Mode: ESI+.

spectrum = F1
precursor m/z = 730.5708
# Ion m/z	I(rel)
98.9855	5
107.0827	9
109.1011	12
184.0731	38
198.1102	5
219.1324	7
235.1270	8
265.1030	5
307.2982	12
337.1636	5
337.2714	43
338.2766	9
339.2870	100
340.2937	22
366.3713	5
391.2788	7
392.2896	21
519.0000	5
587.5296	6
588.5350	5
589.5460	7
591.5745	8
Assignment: Best ion formula, uncertain: C41H81NO7P+. Eluted at 732 s.

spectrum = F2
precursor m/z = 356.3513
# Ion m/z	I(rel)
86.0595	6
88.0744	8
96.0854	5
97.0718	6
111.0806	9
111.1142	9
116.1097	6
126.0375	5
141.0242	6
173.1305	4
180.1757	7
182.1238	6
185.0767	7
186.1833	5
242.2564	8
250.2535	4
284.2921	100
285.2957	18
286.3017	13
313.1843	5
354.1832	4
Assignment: Ion formula C22H46NO2+; adduct and structure open. Eluted at 569 s.

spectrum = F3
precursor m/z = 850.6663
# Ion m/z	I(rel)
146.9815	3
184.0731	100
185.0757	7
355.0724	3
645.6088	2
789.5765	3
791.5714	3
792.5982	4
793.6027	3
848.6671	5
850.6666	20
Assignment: Likely the lipid PC O-42:5 (C50H92NO7P, [M+H]+). A better scan would help confirm this. Eluted at 668 s.

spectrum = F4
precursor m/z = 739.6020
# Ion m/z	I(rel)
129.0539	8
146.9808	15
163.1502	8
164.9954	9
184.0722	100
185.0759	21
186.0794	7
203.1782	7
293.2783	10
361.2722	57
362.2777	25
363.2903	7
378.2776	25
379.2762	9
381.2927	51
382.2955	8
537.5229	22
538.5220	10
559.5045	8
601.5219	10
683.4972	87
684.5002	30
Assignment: By mass alone: 129.0539 C6H9O3+. Eluted at 552 s.

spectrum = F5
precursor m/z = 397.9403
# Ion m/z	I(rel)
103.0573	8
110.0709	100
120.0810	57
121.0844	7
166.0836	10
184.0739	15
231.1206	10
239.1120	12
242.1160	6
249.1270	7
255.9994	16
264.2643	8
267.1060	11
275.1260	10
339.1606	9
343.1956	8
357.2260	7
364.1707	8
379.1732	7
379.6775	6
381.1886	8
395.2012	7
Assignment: By mass alone: 120.0810 C8H10N+, 110.0709 C5H8N3+. Possible markers: 120.0810 (phenylalanine immonium), 110.0709 (histidine immonium). Eluted at 812 s.

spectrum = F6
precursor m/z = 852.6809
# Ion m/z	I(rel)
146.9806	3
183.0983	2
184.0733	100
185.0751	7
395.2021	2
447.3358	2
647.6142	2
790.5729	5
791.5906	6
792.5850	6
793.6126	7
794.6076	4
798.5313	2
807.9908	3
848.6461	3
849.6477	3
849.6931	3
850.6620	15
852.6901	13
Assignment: A weak lead: PC O-42:4, C50H94NO7P, [M+H]+. A better scan would help confirm this. Eluted at 771 s.

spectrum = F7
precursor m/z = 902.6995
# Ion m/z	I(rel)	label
86.0964	3
146.9828	7	C4H4O4P+
147.9818	4
184.0716	100
211.1028	5
211.1225	4
321.2384	4
335.1443	4
365.1833	5
465.2372	4	C25H38O6P+
513.1834	4
544.5485	4
627.5317	6	C41H71O4+
666.4699	4
725.5560	8
840.6042	6
841.6058	14
842.6161	4
843.6224	5	C51H88O7P+ (C3H9N lost)
844.6219	4
900.6675	12
902.7073	11	precursor
Assignment: Best ion formula, uncertain: C54H97NO7P+. A better scan would help confirm this. Eluted at 633 s.

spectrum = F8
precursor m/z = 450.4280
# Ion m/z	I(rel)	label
95.0836	10
102.0915	7	C5H12NO+
118.0917	7
123.1115	8
189.0802	6
190.1328	6
195.0920	8
213.0152	10
296.1635	8
311.2521	5
311.2934	100	C20H39O2+
311.3548	6
312.2933	17
327.7897	11
368.3527	52
368.4176	7
369.3676	15
390.3729	7	C26H48NO+ (C3H8O lost)
391.2839	6
447.2932	5
Assignment: Best ion formula, uncertain: C29H56NO2+. A better scan would help confirm this. Eluted at 585 s.

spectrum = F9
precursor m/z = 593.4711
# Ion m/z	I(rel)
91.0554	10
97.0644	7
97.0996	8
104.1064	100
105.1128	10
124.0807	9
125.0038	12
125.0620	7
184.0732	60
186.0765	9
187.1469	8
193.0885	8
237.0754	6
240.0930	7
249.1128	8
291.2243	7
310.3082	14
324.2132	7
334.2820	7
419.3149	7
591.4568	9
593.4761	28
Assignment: A weak lead: LPC O-24:1, C32H66NO6P, [M+H]+. The selected precursor is its M+1 isotope peak. Eluted at 628 s.

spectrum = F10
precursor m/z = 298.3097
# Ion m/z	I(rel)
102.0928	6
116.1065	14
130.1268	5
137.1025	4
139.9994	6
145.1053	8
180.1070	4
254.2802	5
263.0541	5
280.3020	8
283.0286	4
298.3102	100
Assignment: Tentatively Tridemorph, CCCCCCCCCCCCCN1CC(C)OC(C)C1 or a related isomer (C19H39NO, [M+H]+). Eluted at 561 s.

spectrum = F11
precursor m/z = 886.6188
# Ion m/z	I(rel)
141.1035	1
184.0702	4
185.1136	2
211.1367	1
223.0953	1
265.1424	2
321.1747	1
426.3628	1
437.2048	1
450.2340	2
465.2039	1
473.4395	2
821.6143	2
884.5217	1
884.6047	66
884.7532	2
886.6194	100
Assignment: Ion formula C46H89NNaO13+; adduct and structure open. Another ion of the same compound would help confirm this. Eluted at 731 s.

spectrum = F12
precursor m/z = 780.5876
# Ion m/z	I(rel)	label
146.9788	4
184.0732	100
185.0766	7
337.2732	10	C21H37O3+
338.2825	4
339.2854	6
361.2720	16	C23H37O3+
362.2781	6
363.2854	3
387.2868	7
389.3036	12	C25H41O3+
390.3076	4
420.3232	6	C22H47NO4P+
446.3394	3
637.5514	4	C36H78O6P+
638.5593	5
639.5715	6	C43H75O3+
640.5704	3
641.5829	4	C43H77O3+
642.5903	3
778.5615	4
780.5859	4	precursor
Assignment: Best ion formula, uncertain: C45H83NO7P+. Class: Glycerophospholipids. Eluted at 612 s.

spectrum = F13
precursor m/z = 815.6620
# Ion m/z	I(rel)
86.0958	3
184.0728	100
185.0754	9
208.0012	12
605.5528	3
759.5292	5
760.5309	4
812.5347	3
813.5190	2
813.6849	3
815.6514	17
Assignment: A weak lead: PC O-38:3, C46H88NO7P, [M+NH4]+. Eluted at 725 s.

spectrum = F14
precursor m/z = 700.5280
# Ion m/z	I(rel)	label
91.0783	4
107.0819	4
111.0407	4
139.0736	4
143.0073	5
184.0728	100
185.0669	7
217.1350	4
280.2709	3
284.2699	4
303.3072	4
337.2732	7	C21H37O3+
338.2754	15
339.2948	13
340.2898	5
447.3322	6
467.2220	4
516.5121	3
522.5181	7
531.4675	6
540.5352	5	C34H70NO3+
560.4991	3
Assignment: Best ion formula, uncertain: C39H75NO7P+. Eluted at 714 s.

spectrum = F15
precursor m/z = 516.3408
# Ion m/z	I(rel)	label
111.0452	10
111.1116	14
120.9646	7
138.0684	7
163.0903	7
176.9907	51
195.0060	15
195.0990	7	C9H16NaO3+
199.0772	9
223.1836	9
257.2677	8
322.3508	7
331.2617	7	C22H35O2+
347.3362	7
429.2789	7
455.2880	11	C23H45NaO5P+ (C2H7NO lost)
457.2900	8
459.2509	8
473.2986	100	C23H47NaO6P+ (C2H5N lost)
474.2969	28
475.3068	11
516.3340	8
Assignment: A weak lead: LPE O-20:1, C25H52NO6P, [M+Na]+. Eluted at 508 s.

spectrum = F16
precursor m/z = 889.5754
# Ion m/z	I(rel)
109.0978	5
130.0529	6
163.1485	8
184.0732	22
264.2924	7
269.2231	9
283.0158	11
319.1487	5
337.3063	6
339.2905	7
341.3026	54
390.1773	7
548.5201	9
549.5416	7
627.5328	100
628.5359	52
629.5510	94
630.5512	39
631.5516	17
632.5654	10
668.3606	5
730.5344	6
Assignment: Best ion formula, uncertain: C47H86O13P+. A better scan would help confirm this. Eluted at 519 s.

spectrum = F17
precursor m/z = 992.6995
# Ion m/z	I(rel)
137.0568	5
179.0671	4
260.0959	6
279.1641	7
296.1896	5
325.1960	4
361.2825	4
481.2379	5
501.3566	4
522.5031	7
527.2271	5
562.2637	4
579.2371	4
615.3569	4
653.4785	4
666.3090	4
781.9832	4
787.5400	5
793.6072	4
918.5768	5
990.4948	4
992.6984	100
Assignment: Best ion formula, uncertain: C54H99NNaO13+. Another ion of the same compound would help confirm this. Eluted at 725 s.

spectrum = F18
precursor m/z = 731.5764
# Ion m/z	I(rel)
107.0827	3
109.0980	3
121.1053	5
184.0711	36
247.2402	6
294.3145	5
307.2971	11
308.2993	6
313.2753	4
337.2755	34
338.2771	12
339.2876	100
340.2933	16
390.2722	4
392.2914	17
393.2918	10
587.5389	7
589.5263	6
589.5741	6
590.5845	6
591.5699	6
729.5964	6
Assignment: Ion formula C41H81NO7P+; adduct and structure open. Class: Glycerophospholipids. The selected precursor is its M+1 isotope peak. Eluted at 647 s.

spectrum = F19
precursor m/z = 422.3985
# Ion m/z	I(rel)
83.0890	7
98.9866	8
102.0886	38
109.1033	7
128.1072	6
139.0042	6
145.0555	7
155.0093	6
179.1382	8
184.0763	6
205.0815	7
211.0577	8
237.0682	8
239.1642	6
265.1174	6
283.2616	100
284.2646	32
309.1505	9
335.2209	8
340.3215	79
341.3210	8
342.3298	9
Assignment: Best ion formula, uncertain: C27H52NO2+. Eluted at 522 s.

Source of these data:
Source: Homo sapiens
Instrument: maXis
Preparation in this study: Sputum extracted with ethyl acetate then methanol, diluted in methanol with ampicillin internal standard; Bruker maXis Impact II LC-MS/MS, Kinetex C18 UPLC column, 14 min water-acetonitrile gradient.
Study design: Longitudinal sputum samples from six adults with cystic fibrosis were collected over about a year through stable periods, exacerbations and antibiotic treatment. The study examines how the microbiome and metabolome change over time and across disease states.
Material: sputum
Extract: ethyl acetate and methanol
Method: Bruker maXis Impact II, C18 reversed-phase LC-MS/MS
Clinical group: cystic fibrosis
Title: Longitudinal CF Sputum Samples
